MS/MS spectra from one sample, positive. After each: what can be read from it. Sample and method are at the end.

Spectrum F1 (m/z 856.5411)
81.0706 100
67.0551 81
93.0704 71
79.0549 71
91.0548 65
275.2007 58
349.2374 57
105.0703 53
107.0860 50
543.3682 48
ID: Low-mass fragments fit 107.0860 C8H11+, 105.0703 C8H9+, 93.0704 C7H9+, 91.0548 C7H7+, 81.0706 C6H9+, 79.0549 C6H7+. Often a marker: 91.0548 (benzyl or tropylium); isomers are possible. Formula: undetermined. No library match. Collision energy 27.5.

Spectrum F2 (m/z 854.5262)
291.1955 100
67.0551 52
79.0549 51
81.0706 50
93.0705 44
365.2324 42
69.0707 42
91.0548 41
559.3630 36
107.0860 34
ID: Low-mass fragments fit 107.0860 C8H11+, 93.0705 C7H9+, 91.0548 C7H7+, 81.0706 C6H9+, 79.0549 C6H7+. Often a marker: 91.0548 (benzyl or tropylium); isomers are possible. Formula: undetermined. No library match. Collision energy 27.5.

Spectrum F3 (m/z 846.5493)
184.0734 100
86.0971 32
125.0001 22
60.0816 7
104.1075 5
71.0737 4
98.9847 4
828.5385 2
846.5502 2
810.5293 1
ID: Tentatively the lipid PC 36:4;O4 (C44H80NO12P, [M+H]+). Confidence 0.51. Collision energy 27.5.
Peaks:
  60.0816 C3H10N+
  86.0971 C5H12N+
  104.1075 C5H14NO+
  125.0001 C2H6O4P+
  184.0734 C5H15NO4P+
  846.5502 C44H81NO12P+ precursor

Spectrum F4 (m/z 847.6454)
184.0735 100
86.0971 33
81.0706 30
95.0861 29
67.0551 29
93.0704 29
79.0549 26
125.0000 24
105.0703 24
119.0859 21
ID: Low-mass fragments fit 119.0859 C9H11+, 105.0703 C8H9+, 95.0861 C7H11+, 93.0704 C7H9+, 86.0971 C5H12N+, 81.0706 C6H9+, 79.0549 C6H7+. Formula: undetermined. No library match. Collision energy 27.5.

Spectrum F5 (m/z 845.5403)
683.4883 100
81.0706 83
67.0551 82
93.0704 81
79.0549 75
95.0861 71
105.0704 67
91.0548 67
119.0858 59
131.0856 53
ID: Losses from the precursor: C6H10O5 to 683.4883. Low-mass fragments fit 131.0856 C10H11+, 119.0858 C9H11+, 105.0704 C8H9+, 95.0861 C7H11+, 93.0704 C7H9+, 91.0548 C7H7+, 81.0706 C6H9+, 79.0549 C6H7+. Often a marker: 91.0548 (benzyl or tropylium); isomers are possible. Formula: undetermined. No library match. Collision energy 27.5.

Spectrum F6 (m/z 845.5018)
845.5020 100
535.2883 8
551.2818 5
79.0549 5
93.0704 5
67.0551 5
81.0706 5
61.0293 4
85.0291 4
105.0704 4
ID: Low-mass fragments fit 105.0704 C8H9+, 93.0704 C7H9+, 85.0291 C4H5O2+, 81.0706 C6H9+, 79.0549 C6H7+. Formula: undetermined. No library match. Collision energy 27.5.

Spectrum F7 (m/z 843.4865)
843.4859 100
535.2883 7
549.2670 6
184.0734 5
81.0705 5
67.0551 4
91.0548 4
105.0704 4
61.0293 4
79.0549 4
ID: Low-mass fragments fit 105.0704 C8H9+, 91.0548 C7H7+, 81.0705 C6H9+, 79.0549 C6H7+. Often a marker: 91.0548 (benzyl or tropylium); isomers are possible. Formula: undetermined. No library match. Collision energy 27.5.

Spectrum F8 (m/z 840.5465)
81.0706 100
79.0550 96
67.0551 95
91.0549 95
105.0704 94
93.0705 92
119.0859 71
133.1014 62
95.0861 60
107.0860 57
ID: Low-mass fragments fit 133.1014 C10H13+, 119.0859 C9H11+, 107.0860 C8H11+, 105.0704 C8H9+, 95.0861 C7H11+, 93.0705 C7H9+, 91.0549 C7H7+, 81.0706 C6H9+, 79.0550 C6H7+. Often a marker: 91.0549 (benzyl or tropylium); isomers are possible. Formula: undetermined. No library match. Collision energy 27.5.

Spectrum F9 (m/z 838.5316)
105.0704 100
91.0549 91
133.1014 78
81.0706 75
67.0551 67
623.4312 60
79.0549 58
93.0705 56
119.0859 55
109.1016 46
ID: Ion formula probably C45H76NO13+. Confidence 0.56. Collision energy 27.5.
Peaks:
  67.0551 C5H7+
  79.0549 C6H7+
  81.0706 C6H9+
  91.0549 C7H7+
  93.0705 C7H9+
  105.0704 C8H9+
  109.1016 C8H13+
  119.0859 C9H11+
  133.1014 C10H13+

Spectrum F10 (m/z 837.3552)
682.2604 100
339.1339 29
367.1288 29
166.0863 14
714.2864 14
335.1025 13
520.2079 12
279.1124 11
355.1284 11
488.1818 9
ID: Likely formula C42H52N4O14 ([M+H]+, ion C42H53N4O14+). Collision energy 27.5.

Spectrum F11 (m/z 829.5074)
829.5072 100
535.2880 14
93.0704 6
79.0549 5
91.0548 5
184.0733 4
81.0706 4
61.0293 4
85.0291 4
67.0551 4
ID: Low-mass fragments fit 93.0704 C7H9+, 91.0548 C7H7+, 85.0291 C4H5O2+, 81.0706 C6H9+, 79.0549 C6H7+. Often a marker: 91.0548 (benzyl or tropylium); isomers are possible. Formula: undetermined. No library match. Collision energy 27.5.

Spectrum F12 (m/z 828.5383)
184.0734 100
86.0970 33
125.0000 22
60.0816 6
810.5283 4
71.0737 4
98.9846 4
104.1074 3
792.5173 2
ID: Likely formula C44H78NO11P ([M+H]+, ion C44H79NO11P+). Class: Glycerophospholipids. Confidence 0.87. Collision energy 27.5.
Chance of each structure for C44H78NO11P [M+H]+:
  CCCCCC=CCC1C(=CC2OC2CCCC(=O)OC(COC(=O)CCCCCCCCCCCCCCC)COP(=O)([O-])OCC[N+](C)(C)C)C(=O)CC1O: 0.46
  CCCCCCCCCCCCCCCC(=O)OCC(COP(=O)([O-])OCC[N+](C)(C)C)OC(=O)CCCC=CCC1OC1C=C1C(=O)CC(O)C1CCCCC: 0.04
  CCCCCC=CCC1OC1C=C1C(=O)CC(O)C1CCCC(=O)OC(COC(=O)CCCCCCCCCCCCCCC)COP(=O)([O-])OCC[N+](C)(C)C: 0.04
  something else: 0.46
Peaks:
  60.0816 C3H10N+
  86.0970 C5H12N+
  125.0000 C2H6O4P+
  184.0734 C5H15NO4P+

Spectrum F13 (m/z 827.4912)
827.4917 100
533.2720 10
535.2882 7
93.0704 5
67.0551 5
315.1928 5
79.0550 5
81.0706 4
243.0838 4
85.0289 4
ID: Low-mass fragments fit 93.0704 C7H9+, 85.0289 C4H5O2+, 81.0706 C6H9+, 79.0550 C6H7+. Formula: undetermined. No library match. Collision energy 27.5.

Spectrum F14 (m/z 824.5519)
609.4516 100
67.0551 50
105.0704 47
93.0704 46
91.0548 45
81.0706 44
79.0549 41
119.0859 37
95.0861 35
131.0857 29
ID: Ion formula probably C45H78NO12+. Confidence 0.51. Collision energy 27.5.
Peaks:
  67.0551 C5H7+
  79.0549 C6H7+
  81.0706 C6H9+
  91.0548 C7H7+
  93.0704 C7H9+
  95.0861 C7H11+
  105.0704 C8H9+
  119.0859 C9H11+
  131.0857 C10H11+

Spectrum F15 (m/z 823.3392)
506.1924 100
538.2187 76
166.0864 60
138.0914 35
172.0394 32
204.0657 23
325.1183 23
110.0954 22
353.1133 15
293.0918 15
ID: Likely formula C41H50N4O14 ([M+H]+, ion C41H51N4O14+). Class: Tetrapyrroles and derivatives. Confidence 0.85. Collision energy 27.5.
Peaks:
  138.0914 C8H12NO+
  166.0864 C9H12NO2+
  172.0394 C10H6NO2+
  204.0657 C11H10NO3+
  325.1183 C18H17N2O4+
  353.1133 C19H17N2O5+
  506.1924 C27H28N3O7+
  538.2187 C28H32N3O8+

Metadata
Source given for the study: Boehmeria nivea
Mass spectrometer: Q Exactive
Title: Reference metabolome of Boehmeria nivea, several tissues, redundant spectra removed
